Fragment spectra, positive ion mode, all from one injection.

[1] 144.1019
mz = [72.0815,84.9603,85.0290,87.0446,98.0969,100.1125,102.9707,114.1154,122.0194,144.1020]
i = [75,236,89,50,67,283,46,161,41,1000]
ion = ["C4H10N+","","C4H5O2+","C4H7O2+","C6H12N+","C6H14N+","","","","C7H14NO2+ (precursor)"]
Call: Best ion formula, uncertain: C7H14NO2+. It comes off at 17 s.

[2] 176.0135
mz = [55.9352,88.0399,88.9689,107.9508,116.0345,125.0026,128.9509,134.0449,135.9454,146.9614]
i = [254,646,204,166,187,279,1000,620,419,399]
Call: Likely inorganic or metal-containing ion. It comes off at 86 s.

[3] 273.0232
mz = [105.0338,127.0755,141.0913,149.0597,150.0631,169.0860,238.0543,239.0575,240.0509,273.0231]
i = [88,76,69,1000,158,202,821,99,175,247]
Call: No annotation. It comes off at 199 s.

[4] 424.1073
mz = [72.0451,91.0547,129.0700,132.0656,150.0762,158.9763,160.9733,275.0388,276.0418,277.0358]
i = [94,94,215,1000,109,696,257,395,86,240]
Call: Small ions: 150.0762 C5H12NO4+, 132.0656 C5H10NO3+, 129.0700 C10H9+, 91.0547 C7H7+. It comes off at 225 s.

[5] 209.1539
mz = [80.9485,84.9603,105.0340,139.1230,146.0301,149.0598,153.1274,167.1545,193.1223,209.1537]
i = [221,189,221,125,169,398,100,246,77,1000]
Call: Best ion formula, uncertain: C13H21O2+. It comes off at 280 s.

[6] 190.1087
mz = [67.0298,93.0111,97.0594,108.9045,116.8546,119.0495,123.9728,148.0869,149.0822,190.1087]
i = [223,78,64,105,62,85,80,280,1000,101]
ion = ["C3H3N2+","","","","","","","C8H10N3+","C7H9N4+","C9H12N5+ (precursor)"]
Call: Composition C9H12N5+; not identified further. A better scan would help confirm this. It comes off at 454 s.

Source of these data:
Source: Homo sapiens
Mass spectrometer: Q Exactive
Study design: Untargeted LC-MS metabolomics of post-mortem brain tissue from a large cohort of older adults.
Material: brain tissue
Study: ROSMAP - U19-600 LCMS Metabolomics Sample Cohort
Keywords: brain
